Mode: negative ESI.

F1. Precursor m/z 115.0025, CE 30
strong (>30%): 71.013 [C3H3O2- loss of CO2] 115.002 [precursor]
medium (5-30%): 75.903
Assignment: The ion is C4H3O4-. This scan alone may not settle the call. It comes off at 84 s.

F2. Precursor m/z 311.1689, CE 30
strong (>30%): 311.169 [precursor]
weak (<5%): 183.011 [C8H7O3S- loss of C9H20] 184.020 217.947
Assignment: C17H27O3S-; most likely C17H28O3S as [M-H]-. No structure assigned. This scan alone may not settle the call. It comes off at 77 s.
Structure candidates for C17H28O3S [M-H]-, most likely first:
0.19 4-undecan-2-ylbenzenesulfonic acid, CCCCCCCCCC(C)c1ccc(S(=O)(=O)O)cc1
0.08 4-undecylbenzenesulfonic acid, CCCCCCCCCCCc1ccc(S(=O)(=O)O)cc1
0.03 4-undecan-3-ylbenzenesulfonic acid, CCCCCCCCC(CC)c1ccc(S(=O)(=O)O)cc1
0.70 other

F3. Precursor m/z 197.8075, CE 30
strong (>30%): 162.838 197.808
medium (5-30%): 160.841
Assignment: Likely inorganic or metal-containing ion. This scan alone may not settle the call. It comes off at 69 s.

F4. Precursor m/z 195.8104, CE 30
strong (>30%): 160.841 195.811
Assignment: Likely inorganic or metal-containing ion. This scan alone may not settle the call. It comes off at 70 s.

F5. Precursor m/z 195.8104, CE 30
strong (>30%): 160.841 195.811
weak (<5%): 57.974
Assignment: Likely inorganic or metal-containing ion. This scan alone may not settle the call. It comes off at 66 s.

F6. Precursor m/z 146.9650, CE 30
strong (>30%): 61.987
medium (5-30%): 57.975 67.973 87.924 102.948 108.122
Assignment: Likely inorganic or metal-containing ion. This scan alone may not settle the call. It comes off at 67 s.

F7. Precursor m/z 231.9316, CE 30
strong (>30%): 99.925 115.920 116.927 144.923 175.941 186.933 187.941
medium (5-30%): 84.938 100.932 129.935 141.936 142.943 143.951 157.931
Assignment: Likely inorganic or metal-containing ion. It comes off at 67 s.

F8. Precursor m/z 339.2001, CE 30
strong (>30%): 339.200 [precursor]
weak (<5%): 183.011 [C8H7O3S- loss of C11H24] 184.020
Assignment: C19H31O3S-; most likely C19H32O3S as [M-H]-. No structure assigned. It comes off at 75 s.

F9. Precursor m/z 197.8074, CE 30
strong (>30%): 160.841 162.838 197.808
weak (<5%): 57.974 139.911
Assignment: Likely inorganic or metal-containing ion. This scan alone may not settle the call. It comes off at 65 s.

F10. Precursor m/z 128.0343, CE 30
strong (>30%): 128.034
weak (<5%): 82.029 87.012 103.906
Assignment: Best ion formula, uncertain: C5H6NO3-. It comes off at 84 s.

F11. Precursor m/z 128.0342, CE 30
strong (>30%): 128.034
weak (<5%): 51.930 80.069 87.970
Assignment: Best ion formula, uncertain: C5H6NO3-. It comes off at 87 s.

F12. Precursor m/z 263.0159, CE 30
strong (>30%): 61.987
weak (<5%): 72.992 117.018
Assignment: Likely inorganic or metal-containing ion. This scan alone may not settle the call. It comes off at 69 s.

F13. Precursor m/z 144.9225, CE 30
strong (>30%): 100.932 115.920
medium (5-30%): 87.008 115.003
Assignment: Likely inorganic or metal-containing ion. It comes off at 69 s.

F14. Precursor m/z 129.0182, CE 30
strong (>30%): 57.033 [C3H5O- loss of C2O3] 67.018 [C4H3O- loss of CH2O3] 72.992 [C2HO3- loss of C3H4O] 100.987 [C3HO4- loss of C2H4]
medium (5-30%): 129.019 [precursor]
Assignment: Best ion formula, uncertain: C5H5O4-. It comes off at 78 s.

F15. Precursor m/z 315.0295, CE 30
strong (>30%): 96.959 [HO4S-] 284.011
medium (5-30%): 79.956 95.951 146.060 [C9H8NO- loss of C2H3NO6S] 187.051 [C10H7N2O2- loss of CH4O5S] 190.051 [C10H8NO3- loss of CH3NO4S] 315.030 [precursor]
weak (<5%): 110.962 112.984 204.054
Assignment: Best ion formula, uncertain: C11H11N2O7S-. It comes off at 76 s.

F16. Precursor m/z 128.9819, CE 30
strong (>30%): 72.992 [C2HO3- loss of C2O2] 100.987 [C3HO4- loss of CO]
medium (5-30%): 57.033 128.982 [precursor]
weak (<5%): 67.018 91.085
Assignment: C4HO5-; most likely C4H2O5 as [M-H]-. No structure assigned. It comes off at 78 s.

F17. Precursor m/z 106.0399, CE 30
strong (>30%): 106.040 [precursor]
medium (5-30%): 65.013 [C3HN2- loss of C2H3N] 79.029 [C4H3N2- loss of HCN]
Assignment: C5H4N3-; most likely C5H5N3 as [M-H]-. No structure assigned. This scan alone may not settle the call. It comes off at 68 s.

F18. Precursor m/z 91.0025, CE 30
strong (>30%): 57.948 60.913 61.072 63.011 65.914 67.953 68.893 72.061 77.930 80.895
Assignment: Likely inorganic or metal-containing ion. It comes off at 84 s.

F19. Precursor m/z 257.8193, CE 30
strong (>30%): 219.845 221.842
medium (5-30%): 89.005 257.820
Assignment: Likely inorganic or metal-containing ion. It comes off at 72 s.

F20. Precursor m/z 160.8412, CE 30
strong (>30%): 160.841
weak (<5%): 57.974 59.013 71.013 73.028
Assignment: Likely inorganic or metal-containing ion. This scan alone may not settle the call. It comes off at 72 s.

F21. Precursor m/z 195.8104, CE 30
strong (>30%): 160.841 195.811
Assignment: Likely inorganic or metal-containing ion. This scan alone may not settle the call. It comes off at 79 s.

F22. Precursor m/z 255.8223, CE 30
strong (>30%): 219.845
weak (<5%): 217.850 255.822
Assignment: Likely inorganic or metal-containing ion. This scan alone may not settle the call. It comes off at 72 s.

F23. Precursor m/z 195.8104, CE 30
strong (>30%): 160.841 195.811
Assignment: Likely inorganic or metal-containing ion. It comes off at 59 s.

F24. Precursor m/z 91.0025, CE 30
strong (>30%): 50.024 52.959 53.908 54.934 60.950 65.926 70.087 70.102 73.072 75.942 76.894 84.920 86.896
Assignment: Likely inorganic or metal-containing ion. It comes off at 72 s.

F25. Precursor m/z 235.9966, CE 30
strong (>30%): 72.992 [C2HO3- loss of C5H6ClNO3] 99.008 [C4H3O3- loss of C3H4ClNO3] 112.987 [C4HO4- loss of C3H6ClNO2] 117.018 [C4H5O4- loss of C3H2ClNO2] 173.008 [C6H5O6- loss of CH2ClN]
medium (5-30%): 61.987 71.013 [C3H3O2- loss of C4H4ClNO4] 111.008 [C5H3O3- loss of C2H4ClNO3] 115.003 [C4H3O4- loss of C3H4ClNO2] 129.018 [C5H5O4- loss of C2H2ClNO2] 142.998 [C5H3O5- loss of C2H4ClNO] 145.013 [C5H5O5- loss of C2H2ClNO] 200.020 [C7H6NO6- loss of HCl] 235.998
Assignment: Best ion formula, uncertain: C7H7ClNO6-. It comes off at 82 s.

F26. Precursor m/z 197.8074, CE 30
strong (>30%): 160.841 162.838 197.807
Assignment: Likely inorganic or metal-containing ion. This scan alone may not settle the call. It comes off at 72 s.

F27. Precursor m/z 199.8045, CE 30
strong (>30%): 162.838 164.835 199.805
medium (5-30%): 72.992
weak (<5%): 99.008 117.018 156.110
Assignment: Likely inorganic or metal-containing ion. This scan alone may not settle the call. It comes off at 68 s.

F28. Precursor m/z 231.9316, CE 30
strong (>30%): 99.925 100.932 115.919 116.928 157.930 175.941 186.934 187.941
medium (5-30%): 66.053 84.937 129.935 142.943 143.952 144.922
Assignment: Likely inorganic or metal-containing ion. It comes off at 59 s.

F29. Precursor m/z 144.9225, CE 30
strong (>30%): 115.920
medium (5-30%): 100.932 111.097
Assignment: Likely inorganic or metal-containing ion. This scan alone may not settle the call. It comes off at 66 s.

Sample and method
Organism: Arabidopsis thaliana
Instrument: Thermo Q Exactive HF hybrid Orbitrap
Method: HILIC amide, negative mode
Material: plant tissue
Study: Arabidopsis Nit1 knockout metabolomics
